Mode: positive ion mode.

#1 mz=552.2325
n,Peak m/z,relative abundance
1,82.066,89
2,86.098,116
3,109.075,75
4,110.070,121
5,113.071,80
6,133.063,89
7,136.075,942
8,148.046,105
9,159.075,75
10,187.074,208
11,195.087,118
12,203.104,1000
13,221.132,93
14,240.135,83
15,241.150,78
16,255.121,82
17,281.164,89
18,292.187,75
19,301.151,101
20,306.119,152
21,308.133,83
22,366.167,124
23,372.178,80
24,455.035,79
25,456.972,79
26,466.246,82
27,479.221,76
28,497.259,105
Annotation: C24H34N5O10+; most likely C24H33N5O10 as [M+H]+. No structure assigned. This scan alone may not settle the call. RT = 2.2 min.
Ranked candidates for C24H33N5O10 [M+H]+: CC(NC(=O)C(N)CC(=O)O)C(=O)NC(Cc1ccc(O)cc1)C(=O)N1CCCC1C(=O)NC(CO)C(=O)O, p=0.49 | not listed, p=0.51

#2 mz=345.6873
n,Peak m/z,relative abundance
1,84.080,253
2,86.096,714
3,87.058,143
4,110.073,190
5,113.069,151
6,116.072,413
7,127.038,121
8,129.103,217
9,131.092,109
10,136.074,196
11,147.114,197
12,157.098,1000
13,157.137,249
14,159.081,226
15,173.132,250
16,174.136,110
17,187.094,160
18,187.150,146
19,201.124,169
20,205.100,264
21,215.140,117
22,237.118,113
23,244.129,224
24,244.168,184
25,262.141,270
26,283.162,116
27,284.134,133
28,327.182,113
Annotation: Fragments with one fitting formula: 129.103 C6H13N2O+, 116.072 C5H10NO2+, 86.096 C5H12N+, 84.080 C5H10N+. Commonly read as 86.096 (leucine or isoleucine immonium), 84.080 (lysine or pipecolate immonium), though other structures fit. RT = 2.1 min

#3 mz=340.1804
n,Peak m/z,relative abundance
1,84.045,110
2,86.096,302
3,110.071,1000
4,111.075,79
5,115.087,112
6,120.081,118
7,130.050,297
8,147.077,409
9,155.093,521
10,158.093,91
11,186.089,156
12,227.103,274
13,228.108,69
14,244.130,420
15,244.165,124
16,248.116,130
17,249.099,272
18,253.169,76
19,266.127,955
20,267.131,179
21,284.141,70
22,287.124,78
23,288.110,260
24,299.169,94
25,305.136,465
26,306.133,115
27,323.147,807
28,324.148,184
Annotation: Fragments with one fitting formula: 130.050 C5H8NO3+, 120.081 C8H10N+, 115.087 C5H11N2O+, 110.071 C5H8N3+, 86.096 C5H12N+, 84.045 C4H6NO+. Commonly read as 110.071 (histidine immonium), 86.096 (leucine or isoleucine immonium), though other structures fit. RT = 2.2 min

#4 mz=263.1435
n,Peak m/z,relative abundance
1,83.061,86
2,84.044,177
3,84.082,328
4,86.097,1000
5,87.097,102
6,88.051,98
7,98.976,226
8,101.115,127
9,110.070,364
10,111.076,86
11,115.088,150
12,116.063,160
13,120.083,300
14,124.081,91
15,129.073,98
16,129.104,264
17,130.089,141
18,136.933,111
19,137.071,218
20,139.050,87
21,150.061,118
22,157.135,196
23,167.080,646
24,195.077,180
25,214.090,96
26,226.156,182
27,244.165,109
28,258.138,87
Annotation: Composition C11H23N2O3S+; not identified further. This scan alone may not settle the call. RT = 2.1 min

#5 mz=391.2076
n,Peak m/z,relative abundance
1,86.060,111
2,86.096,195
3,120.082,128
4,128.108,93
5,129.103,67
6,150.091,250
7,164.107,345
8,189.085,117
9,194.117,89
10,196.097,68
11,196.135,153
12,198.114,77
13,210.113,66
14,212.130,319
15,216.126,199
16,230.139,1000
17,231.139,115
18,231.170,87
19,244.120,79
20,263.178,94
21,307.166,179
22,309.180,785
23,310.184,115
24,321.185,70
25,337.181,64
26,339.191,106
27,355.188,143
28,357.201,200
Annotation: Losses from the precursor: 2 H2O to 355.188. C17H31N2O8+; most likely C17H30N2O8 as [M+H]+. No structure assigned. This scan alone may not settle the call. RT = 2.2 min

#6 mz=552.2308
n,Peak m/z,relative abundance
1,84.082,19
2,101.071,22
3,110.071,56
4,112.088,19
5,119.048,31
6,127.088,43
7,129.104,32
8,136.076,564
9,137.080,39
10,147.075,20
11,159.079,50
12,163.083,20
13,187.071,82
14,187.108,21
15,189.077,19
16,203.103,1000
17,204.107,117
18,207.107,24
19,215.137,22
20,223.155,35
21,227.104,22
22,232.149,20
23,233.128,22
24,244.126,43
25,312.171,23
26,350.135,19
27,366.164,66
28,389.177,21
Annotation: Assigned ions: 366.164 C17H24N3O6+, 244.126 C5H18N5O6+, 203.103 C8H15N2O4+, 187.071 C7H11N2O4+, 136.076 C8H10NO+, 110.071 C5H8N3+. Tentatively CC(NC(=O)C(N)CC(=O)O)C(=O)NC(Cc1ccc(O)cc1)C(=O)N1CCCC1C(=O)NC(CO)C(=O)O or a related isomer (C24H33N5O10, [M+H]+). Class: Polypeptides. RT = 2.2 min.
Ranked candidates for C24H33N5O10 [M+H]+: CC(NC(=O)C(N)CC(=O)O)C(=O)NC(Cc1ccc(O)cc1)C(=O)N1CCCC1C(=O)NC(CO)C(=O)O, p=0.53 | not listed, p=0.47

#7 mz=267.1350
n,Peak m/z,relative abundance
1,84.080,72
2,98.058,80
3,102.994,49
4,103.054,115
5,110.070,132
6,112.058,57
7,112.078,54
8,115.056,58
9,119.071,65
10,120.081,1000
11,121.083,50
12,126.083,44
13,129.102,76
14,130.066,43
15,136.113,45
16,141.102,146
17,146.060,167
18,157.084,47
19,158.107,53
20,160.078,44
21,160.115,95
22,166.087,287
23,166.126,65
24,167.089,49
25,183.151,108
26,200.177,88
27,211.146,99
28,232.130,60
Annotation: C13H19N2O4+; most likely C13H18N2O4 as [M+H]+. No structure assigned. This scan alone may not settle the call. RT = 2.0 min.
Ranked candidates for C13H18N2O4 [M+H]+: H-Thr-Phe-OH, CC(O)C(N)C(=O)NC(Cc1ccccc1)C(=O)O, p=0.16 | not listed, p=0.84

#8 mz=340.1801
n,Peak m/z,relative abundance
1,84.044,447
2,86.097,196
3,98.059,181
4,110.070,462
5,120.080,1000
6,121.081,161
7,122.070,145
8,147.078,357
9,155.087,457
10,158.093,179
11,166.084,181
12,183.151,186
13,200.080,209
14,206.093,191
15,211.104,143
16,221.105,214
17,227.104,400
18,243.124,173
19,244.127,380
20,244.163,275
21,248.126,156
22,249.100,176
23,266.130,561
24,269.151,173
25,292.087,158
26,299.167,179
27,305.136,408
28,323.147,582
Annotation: Fragments with one fitting formula: 120.080 C8H10N+, 86.097 C5H12N+, 84.044 C4H6NO+. Commonly read as 120.080 (phenylalanine immonium), 86.097 (leucine or isoleucine immonium), 84.044 (glutamate or glutamine fragment), though other structures fit. RT = 2.1 min

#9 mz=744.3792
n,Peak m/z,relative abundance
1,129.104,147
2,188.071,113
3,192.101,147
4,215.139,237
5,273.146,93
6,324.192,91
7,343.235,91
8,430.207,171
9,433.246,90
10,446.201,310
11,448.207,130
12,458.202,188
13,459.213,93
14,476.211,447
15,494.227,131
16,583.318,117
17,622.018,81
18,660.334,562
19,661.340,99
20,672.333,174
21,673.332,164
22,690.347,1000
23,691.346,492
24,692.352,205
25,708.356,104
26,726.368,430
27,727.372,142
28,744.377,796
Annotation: Losses from the precursor: H2O to 726.368, 2 H2O to 708.356, 3 H2O to 690.347. RT = 2.0 min

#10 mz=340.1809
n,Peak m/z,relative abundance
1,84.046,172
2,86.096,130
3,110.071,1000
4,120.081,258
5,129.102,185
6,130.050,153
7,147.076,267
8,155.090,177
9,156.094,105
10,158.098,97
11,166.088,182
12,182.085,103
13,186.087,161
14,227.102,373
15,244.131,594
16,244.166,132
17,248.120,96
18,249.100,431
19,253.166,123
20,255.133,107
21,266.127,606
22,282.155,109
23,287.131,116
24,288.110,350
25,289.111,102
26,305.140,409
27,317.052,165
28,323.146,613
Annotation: Fragments with one fitting formula: 130.050 C5H8NO3+, 120.081 C8H10N+, 110.071 C5H8N3+, 86.096 C5H12N+. Commonly read as 120.081 (phenylalanine immonium), 110.071 (histidine immonium), though other structures fit. RT = 2.2 min

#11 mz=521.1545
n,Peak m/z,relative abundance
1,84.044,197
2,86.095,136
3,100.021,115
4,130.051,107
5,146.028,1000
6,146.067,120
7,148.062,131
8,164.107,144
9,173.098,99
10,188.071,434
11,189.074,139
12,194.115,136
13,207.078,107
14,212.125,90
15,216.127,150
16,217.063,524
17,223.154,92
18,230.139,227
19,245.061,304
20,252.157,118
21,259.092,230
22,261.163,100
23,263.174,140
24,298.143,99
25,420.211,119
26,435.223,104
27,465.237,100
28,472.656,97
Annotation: Fragments with one fitting formula: 164.107 C10H14NO+, 84.044 C4H6NO+. Commonly read as 84.044 (glutamate or glutamine fragment), though other structures fit. RT = 2.0 min

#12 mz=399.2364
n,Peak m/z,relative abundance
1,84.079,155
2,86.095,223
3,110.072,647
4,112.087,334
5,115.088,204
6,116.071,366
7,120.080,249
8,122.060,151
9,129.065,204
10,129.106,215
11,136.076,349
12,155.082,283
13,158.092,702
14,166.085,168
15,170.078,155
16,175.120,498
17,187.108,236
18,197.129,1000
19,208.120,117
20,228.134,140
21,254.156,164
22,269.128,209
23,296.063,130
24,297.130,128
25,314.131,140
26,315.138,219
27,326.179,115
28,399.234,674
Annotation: Tentatively Pyroglutamylisoleucylarginine, CCC(C)C(NC(=O)C1CCC(=O)N1)C(=O)NC(CCCN=C(N)N)C(=O)O or a related isomer (C17H30N6O5, [M+H]+). This scan alone may not settle the call. RT = 1.9 min.
Ranked candidates for C17H30N6O5 [M+H]+: Pyroglutamylisoleucylarginine, CCC(C)C(NC(=O)C1CCC(=O)N1)C(=O)NC(CCCN=C(N)N)C(=O)O, p=0.12 | CC(C)CC(NC(=O)C1CCC(=O)N1)C(=O)NC(CCCN=C(N)N)C(=O)O, p=0.06 | not listed, p=0.82

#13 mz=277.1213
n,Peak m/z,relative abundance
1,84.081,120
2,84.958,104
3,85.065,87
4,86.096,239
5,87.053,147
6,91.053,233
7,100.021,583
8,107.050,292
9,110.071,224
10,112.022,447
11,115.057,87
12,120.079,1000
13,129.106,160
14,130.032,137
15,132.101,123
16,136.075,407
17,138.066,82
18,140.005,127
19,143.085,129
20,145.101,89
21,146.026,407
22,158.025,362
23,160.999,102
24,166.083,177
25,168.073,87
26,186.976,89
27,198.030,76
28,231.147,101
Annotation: Fragments with one fitting formula: 145.101 C11H13+, 143.085 C11H11+, 107.050 C7H7O+, 91.053 C7H7+, 86.096 C5H12N+, 84.081 C5H10N+. Commonly read as 91.053 (benzyl or tropylium), 86.096 (leucine or isoleucine immonium), though other structures fit. RT = 2.1 min

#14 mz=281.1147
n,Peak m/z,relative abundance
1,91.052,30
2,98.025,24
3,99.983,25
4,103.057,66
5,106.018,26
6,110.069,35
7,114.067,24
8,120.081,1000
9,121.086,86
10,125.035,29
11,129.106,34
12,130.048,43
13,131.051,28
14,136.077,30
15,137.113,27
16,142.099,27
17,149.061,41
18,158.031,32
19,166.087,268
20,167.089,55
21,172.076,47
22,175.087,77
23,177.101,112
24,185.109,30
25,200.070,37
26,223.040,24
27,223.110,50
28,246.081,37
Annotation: Fragment formulas: 166.087 C9H12NO2+, 120.081 C8H10N+. C13H17N2O5+; most likely C13H16N2O5 as [M+H]+. No structure assigned. RT = 2.0 min.
Ranked candidates for C13H16N2O5 [M+H]+: Asp-Phe, NC(CC(=O)O)C(=O)NC(Cc1ccccc1)C(=O)O, p=0.26 | H-phe-asp-oh, NC(Cc1ccccc1)C(=O)NC(CC(=O)O)C(=O)O, p=0.12 | beta-aspartyl-phenylalanine, NC(CC(=O)NC(Cc1ccccc1)C(=O)O)C(=O)O, p=0.04 | O=C(O)NCCC(=O)NC(Cc1ccccc1)C(=O)O (in silico), p=0.03 | not listed, p=0.55

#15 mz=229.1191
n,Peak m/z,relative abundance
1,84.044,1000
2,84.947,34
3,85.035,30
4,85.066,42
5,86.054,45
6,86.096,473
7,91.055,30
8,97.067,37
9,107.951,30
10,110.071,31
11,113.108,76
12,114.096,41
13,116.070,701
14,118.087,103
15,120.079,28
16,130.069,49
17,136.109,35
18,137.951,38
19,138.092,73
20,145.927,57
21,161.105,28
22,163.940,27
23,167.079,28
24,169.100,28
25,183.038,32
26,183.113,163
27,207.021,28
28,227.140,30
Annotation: Losses from the precursor: CH2O2 to 183.113. Main product ions: 183.113 C9H15N2O2+, 118.087 C5H12NO2+, 116.070 C5H10NO2+, 113.108 C6H13N2+, 86.096 C5H12N+, 84.044 C4H6NO+. C10H17N2O4+; most likely C10H16N2O4 as [M+H]+. No structure assigned. RT = 2.1 min

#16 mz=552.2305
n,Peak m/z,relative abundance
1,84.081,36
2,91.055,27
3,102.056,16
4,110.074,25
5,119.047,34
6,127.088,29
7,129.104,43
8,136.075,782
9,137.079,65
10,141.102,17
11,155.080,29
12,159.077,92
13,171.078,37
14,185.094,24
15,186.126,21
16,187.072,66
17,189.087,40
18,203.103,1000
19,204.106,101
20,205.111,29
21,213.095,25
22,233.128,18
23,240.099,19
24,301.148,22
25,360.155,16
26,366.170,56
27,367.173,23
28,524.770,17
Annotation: Fragments: 366.170 C22H24NO4+, 203.103 C8H15N2O4+, 189.087 C7H13N2O4+, 187.072 C7H11N2O4+, 159.077 C6H11N2O3+, 136.075 C8H10NO+. Tentatively CC(NC(=O)C(N)CC(=O)O)C(=O)NC(Cc1ccc(O)cc1)C(=O)N1CCCC1C(=O)NC(CO)C(=O)O or a related isomer (C24H33N5O10, [M+H]+). RT = 2.2 min.
Ranked candidates for C24H33N5O10 [M+H]+: CC(NC(=O)C(N)CC(=O)O)C(=O)NC(Cc1ccc(O)cc1)C(=O)N1CCCC1C(=O)NC(CO)C(=O)O, p=0.53 | not listed, p=0.47

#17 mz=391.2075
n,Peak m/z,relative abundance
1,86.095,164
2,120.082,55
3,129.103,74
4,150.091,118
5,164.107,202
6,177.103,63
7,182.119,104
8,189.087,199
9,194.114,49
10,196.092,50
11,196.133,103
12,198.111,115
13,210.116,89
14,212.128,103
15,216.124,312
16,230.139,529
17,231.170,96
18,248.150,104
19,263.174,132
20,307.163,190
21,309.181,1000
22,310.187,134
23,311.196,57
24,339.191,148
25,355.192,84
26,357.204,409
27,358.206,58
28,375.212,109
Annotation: C17H31N2O8+; most likely C17H30N2O8 as [M+H]+. No structure assigned. This scan alone may not settle the call. RT = 2.1 min

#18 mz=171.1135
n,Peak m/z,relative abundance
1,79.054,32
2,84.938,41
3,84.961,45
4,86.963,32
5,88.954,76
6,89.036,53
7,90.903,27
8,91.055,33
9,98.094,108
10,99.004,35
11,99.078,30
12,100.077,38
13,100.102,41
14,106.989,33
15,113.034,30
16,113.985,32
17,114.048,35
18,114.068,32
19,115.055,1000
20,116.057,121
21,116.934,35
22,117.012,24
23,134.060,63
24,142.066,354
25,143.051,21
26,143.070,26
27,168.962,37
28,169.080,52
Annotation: Best ion formula, uncertain: C8H15N2O2+. Much of the strong signal is not assigned to this ion. RT = 2.0 min

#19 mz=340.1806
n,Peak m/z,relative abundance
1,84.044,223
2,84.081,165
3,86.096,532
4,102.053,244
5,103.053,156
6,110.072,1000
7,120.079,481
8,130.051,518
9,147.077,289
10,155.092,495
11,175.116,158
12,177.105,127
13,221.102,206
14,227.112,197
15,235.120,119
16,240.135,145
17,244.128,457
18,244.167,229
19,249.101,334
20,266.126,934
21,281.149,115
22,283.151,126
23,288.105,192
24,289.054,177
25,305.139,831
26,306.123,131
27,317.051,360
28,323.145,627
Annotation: Fragments with one fitting formula: 155.092 C6H11N4O+, 130.051 C5H8NO3+, 86.096 C5H12N+, 84.081 C5H10N+, 84.044 C4H6NO+. Commonly read as 86.096 (leucine or isoleucine immonium), 84.081 (lysine or pipecolate immonium), 84.044 (glutamate or glutamine fragment), though other structures fit. RT = 2.1 min

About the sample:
Source: Cutibacterium acnes
Instrument: maXis
Sample metadata: method: polar C18 reverse phase, positive ESI, maXis Q-ToF; extract: methanol; time: 72 h anaerobic incubation; material: bacterial culture; medium: reinforced clostridial medium with bile salts; strain: Propionibacterium acnes HL005PA1
Data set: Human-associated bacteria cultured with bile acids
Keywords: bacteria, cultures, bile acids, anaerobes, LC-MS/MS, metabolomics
